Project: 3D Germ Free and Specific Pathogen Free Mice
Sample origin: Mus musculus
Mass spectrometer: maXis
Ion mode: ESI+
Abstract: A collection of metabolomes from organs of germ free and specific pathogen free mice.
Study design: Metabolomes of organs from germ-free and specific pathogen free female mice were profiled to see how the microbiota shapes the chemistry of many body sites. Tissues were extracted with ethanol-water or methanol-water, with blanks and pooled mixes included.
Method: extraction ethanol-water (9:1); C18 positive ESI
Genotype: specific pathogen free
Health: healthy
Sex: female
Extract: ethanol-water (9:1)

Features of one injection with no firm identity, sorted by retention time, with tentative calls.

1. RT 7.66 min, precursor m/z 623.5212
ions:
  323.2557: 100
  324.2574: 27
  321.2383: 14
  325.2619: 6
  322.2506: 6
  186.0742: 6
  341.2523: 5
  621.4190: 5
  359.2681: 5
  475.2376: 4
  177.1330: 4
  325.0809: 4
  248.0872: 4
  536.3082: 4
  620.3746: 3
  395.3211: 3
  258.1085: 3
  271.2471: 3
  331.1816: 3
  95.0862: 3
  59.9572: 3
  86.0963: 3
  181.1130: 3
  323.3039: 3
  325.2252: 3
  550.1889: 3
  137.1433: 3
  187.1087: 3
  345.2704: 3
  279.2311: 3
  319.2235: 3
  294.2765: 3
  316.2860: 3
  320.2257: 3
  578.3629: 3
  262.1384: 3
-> The ion is C36H72NaO6+. A better scan would help confirm this. Estimated probability 0.92.
Peaks:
321.2383 C18H34NaO3+
323.2557 C18H36NaO3+

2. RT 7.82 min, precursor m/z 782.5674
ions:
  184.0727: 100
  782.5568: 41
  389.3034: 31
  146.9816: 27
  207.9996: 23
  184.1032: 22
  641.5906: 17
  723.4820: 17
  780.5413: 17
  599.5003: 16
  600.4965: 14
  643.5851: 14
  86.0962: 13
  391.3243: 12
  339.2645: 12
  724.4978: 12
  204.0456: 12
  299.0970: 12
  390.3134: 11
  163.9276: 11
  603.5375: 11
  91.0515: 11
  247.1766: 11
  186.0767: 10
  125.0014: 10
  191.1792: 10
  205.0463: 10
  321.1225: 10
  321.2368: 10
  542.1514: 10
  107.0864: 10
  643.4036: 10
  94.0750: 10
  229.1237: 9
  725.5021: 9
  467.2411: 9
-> Ion C44H81NO8P+, likely [M+H]+ of C44H80NO8P; structure open. Estimated probability 0.82.
Peaks:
86.0962 C5H12N+
107.0864 C8H11+
184.0727 C5H15NO4P+
191.1792 C14H23+
205.0463 C4H14O7P+
207.9996 C5H7NO6P+
229.1237 C15H17O2+
339.2645 C17H40O4P+
389.3034 C25H41O3+
391.3243 C28H41N+•
599.5003 C39H67O4+
600.4965 C38H66NO4+
641.5906 C43H77O3+

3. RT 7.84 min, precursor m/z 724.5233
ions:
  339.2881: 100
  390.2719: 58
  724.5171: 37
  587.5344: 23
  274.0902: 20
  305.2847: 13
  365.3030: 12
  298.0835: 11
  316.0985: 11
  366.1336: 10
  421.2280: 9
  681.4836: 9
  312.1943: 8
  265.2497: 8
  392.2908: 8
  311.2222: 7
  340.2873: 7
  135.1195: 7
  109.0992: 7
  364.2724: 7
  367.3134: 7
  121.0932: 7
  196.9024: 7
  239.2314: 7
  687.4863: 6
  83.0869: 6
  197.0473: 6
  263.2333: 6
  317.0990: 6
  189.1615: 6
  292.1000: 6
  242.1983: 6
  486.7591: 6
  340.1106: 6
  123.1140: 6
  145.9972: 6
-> Likely the lipid PE 36:3 (C41H76NO8P, [M+H-H2O]+). Estimated probability 0.75.
Peaks:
298.0835 C13H17NO5P+
305.2847 C21H37O+
311.2222 C18H31O4+
339.2881 C21H39O3+
365.3030 C23H41O3+
392.2908 C20H43NO4P+
681.4836 C39H70O7P+ (loss of C2H5N)

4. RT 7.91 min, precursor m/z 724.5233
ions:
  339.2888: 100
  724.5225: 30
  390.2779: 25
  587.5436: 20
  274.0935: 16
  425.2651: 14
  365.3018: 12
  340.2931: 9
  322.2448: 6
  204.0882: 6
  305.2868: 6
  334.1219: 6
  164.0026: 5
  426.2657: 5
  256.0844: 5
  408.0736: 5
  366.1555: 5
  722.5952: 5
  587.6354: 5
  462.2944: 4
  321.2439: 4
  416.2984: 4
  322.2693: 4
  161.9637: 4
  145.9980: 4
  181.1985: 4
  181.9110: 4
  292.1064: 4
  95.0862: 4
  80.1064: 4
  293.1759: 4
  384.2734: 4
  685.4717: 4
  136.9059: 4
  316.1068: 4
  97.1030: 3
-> A weak lead: PE 36:3, C41H76NO8P, [M+H-H2O]+. A better scan would help confirm this. Estimated probability 0.67.
Peaks:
321.2439 C20H33O3+
339.2888 C21H39O3+
425.2651 C20H42O7P+
724.5225 precursor

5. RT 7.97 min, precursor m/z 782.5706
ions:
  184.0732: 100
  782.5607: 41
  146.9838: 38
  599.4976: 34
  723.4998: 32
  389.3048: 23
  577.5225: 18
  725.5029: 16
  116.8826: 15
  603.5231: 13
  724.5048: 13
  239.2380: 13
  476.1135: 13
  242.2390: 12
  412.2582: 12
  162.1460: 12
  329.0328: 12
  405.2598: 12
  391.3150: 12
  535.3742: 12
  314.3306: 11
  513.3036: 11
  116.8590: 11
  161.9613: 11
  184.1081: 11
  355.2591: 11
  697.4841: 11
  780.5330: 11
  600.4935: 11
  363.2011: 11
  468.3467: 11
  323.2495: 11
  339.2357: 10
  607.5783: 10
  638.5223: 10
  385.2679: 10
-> Best ion formula, uncertain: C44H81NO8P+. Estimated probability 0.58.
Peaks:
146.9838 C4H4O4P+
184.0732 C5H15NO4P+
239.2380 C16H31O+
355.2591 C17H40O5P+
389.3048 C25H41O3+
405.2598 C31H33+
468.3467 C23H51NO6P+
535.3742 C28H56O7P+
607.5783 C43H75O+
723.4998 C41H72O8P+ (loss of C3H9N)
725.5029 C40H72NO8P+•
782.5607 precursor

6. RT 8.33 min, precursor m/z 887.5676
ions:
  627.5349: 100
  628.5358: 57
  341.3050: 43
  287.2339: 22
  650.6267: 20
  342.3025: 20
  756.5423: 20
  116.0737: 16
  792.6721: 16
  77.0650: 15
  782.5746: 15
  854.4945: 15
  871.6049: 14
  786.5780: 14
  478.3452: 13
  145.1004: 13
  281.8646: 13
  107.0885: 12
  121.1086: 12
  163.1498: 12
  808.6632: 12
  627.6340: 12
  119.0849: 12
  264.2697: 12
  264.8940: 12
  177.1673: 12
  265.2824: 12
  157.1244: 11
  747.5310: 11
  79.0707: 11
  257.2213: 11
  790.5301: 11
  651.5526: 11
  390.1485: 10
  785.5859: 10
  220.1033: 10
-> A weak lead: PI 38:4, C47H83O13P, [M+H]+. A better scan would help confirm this. Estimated probability 0.66.
Peaks:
119.0849 C9H11+
145.1004 C11H13+
341.3050 C21H41O3+
390.1485 C24H22O5+•
478.3452 C32H46O3+•
627.5349 C41H71O4+
651.5526 C40H75O6+
747.5310 C44H76O7P+
786.5780 C44H83O9P+•

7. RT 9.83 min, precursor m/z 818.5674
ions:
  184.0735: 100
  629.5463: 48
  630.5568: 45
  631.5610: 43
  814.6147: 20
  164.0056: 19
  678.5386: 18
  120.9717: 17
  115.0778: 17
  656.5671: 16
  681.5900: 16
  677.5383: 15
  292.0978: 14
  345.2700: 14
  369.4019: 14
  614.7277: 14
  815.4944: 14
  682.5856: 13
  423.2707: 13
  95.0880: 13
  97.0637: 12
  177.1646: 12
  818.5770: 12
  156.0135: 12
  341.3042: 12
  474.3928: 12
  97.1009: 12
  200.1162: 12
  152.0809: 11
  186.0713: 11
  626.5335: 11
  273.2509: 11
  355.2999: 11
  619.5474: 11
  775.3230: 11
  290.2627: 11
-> Best ion formula, uncertain: C47H81NO8P+.

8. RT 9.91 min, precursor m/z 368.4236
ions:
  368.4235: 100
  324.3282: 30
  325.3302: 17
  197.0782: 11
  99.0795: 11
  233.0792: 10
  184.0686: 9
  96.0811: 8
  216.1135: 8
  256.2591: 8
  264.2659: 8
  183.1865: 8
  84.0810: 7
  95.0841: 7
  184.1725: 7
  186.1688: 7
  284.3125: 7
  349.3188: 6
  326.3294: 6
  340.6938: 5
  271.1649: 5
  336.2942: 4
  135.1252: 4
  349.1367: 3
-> Best ion formula, uncertain: C25H54N+. A better scan would help confirm this.

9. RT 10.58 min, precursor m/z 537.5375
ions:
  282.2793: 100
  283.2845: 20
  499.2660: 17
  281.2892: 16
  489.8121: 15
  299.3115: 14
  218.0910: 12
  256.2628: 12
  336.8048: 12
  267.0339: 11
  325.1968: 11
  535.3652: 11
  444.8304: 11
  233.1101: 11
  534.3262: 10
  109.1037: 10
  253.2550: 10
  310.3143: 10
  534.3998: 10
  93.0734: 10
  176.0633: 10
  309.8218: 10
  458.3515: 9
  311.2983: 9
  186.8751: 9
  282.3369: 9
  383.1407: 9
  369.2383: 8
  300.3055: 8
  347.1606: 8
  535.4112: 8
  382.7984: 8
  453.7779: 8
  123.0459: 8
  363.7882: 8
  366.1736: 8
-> Best ion formula, uncertain: C34H69N2O2+. A better scan would help confirm this. Some main peaks are unassigned, so the spectrum may be mixed.

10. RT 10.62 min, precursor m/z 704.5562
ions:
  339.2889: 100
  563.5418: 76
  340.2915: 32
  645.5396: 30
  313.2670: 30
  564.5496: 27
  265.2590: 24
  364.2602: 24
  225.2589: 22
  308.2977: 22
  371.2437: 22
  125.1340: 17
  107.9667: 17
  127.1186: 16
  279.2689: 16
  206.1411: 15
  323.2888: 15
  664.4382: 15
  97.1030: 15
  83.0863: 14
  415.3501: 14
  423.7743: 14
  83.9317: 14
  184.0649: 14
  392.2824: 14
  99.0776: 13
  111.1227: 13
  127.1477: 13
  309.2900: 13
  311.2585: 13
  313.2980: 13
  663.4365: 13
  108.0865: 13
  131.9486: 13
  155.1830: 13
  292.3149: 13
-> Ion C39H79NO7P+, likely [M+H]+ of C39H78NO7P; structure open.

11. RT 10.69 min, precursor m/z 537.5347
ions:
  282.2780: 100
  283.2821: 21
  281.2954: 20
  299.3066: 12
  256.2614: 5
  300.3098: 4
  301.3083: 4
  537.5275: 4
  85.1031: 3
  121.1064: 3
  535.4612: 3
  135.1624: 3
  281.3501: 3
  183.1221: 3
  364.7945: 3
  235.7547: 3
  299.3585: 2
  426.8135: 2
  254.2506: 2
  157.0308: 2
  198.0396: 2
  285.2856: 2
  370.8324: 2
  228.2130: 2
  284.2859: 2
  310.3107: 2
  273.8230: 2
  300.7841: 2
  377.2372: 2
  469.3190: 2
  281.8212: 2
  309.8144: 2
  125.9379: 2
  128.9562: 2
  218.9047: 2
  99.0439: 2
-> Best ion formula, uncertain: C34H69N2O2+. A better scan would help confirm this. Estimated probability 0.79.
Chance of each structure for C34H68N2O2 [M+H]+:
N-[2-(hexadecanoylamino)ethyl]hexadecanamide, CCCCCCCCCCCCCCCC(=O)NCCNC(=O)CCCCCCCCCCCCCCC 0.28
2-hexyl-N-[2-(2-hexyldecanoylamino)ethyl]decanamide, CCCCCCCCC(CCCCCC)C(=O)NCCNC(=O)C(CCCCCC)CCCCCCCC 0.04
something else 0.68
Peaks:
281.2954 C18H37N2+
282.2780 C18H36NO+
299.3066 C18H39N2O+

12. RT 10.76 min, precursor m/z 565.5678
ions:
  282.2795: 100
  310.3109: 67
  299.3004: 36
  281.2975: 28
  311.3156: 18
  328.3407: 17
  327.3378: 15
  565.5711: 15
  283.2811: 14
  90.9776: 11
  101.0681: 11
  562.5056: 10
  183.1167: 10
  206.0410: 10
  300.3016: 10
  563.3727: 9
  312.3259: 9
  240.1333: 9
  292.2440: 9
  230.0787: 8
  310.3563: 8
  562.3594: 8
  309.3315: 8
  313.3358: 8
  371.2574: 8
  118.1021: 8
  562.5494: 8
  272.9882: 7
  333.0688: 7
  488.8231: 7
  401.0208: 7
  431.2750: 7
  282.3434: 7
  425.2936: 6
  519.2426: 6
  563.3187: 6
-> Best ion formula, uncertain: C36H73N2O2+. Estimated probability 0.58.
Chance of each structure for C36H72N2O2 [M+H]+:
N-[2-(hexadecanoylamino)ethyl]octadecanamide, CCCCCCCCCCCCCCCCCC(=O)NCCNC(=O)CCCCCCCCCCCCCCC 0.20
N-[4-(hexadecanoylamino)butyl]hexadecanamide, CCCCCCCCCCCCCCCC(=O)NCCCCNC(=O)CCCCCCCCCCCCCCC 0.04
something else 0.76
Peaks:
282.2795 C18H36NO+
310.3109 C20H40NO+
312.3259 C20H42NO+
327.3378 C20H43N2O+
565.5711 precursor

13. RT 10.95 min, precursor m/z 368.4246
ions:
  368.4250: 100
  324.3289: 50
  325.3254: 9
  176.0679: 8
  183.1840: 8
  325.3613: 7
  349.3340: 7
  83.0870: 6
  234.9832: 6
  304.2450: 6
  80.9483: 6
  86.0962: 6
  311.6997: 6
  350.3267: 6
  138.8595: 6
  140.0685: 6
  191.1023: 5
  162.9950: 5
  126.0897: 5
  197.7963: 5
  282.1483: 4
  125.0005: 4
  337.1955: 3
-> Best ion formula, uncertain: C25H54N+. A better scan would help confirm this.

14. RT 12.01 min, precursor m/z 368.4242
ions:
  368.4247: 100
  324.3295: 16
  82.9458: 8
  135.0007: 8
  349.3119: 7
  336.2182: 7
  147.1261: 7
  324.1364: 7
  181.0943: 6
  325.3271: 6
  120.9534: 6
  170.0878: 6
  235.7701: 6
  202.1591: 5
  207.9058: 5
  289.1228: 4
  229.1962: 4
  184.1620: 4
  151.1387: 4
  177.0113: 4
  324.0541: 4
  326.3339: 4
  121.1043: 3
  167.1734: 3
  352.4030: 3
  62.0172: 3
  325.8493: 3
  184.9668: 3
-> Best ion formula, uncertain: C25H54N+. A better scan would help confirm this.

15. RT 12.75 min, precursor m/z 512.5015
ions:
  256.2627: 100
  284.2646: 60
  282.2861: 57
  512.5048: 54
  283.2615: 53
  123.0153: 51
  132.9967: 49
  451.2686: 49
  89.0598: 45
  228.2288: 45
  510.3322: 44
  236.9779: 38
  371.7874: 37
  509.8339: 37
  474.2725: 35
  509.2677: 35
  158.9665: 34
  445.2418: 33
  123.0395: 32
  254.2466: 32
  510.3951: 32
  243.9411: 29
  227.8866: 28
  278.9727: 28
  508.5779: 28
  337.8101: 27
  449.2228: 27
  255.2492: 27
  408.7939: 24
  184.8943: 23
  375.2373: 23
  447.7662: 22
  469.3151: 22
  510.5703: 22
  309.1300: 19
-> Best ion formula, uncertain: C32H66NO3+. Some main peaks are unassigned, so the spectrum may be mixed.

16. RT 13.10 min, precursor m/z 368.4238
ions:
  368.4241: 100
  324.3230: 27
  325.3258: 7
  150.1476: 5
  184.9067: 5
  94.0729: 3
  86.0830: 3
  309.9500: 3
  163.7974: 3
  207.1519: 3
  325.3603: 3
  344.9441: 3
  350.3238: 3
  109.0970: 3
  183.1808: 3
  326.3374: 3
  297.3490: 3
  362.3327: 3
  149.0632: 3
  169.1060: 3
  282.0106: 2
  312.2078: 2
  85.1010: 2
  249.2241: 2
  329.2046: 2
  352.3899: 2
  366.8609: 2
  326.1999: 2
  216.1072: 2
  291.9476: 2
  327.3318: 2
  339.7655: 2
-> Best ion formula, uncertain: C25H54N+. A better scan would help confirm this.

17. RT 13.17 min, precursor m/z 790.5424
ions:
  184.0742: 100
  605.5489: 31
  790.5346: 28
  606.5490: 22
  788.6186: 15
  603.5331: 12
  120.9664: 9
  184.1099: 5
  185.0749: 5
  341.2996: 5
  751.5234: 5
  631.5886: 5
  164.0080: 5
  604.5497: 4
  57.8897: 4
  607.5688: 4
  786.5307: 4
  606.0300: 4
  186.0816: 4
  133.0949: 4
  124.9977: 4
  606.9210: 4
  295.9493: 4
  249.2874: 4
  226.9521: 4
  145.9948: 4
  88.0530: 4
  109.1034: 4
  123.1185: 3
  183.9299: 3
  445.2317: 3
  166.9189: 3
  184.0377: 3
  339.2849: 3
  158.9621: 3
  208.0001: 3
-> Ion C45H77NO8P+, likely [M+H]+ of C45H76NO8P; structure open. A better scan would help confirm this. Estimated probability 0.72.
Peaks:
184.0742 C5H15NO4P+
184.1099 C6H19NO3P+
603.5331 C39H71O4+
605.5489 C39H73O4+
751.5234 C43H76O8P+ (loss of C2HN)
790.5346 precursor
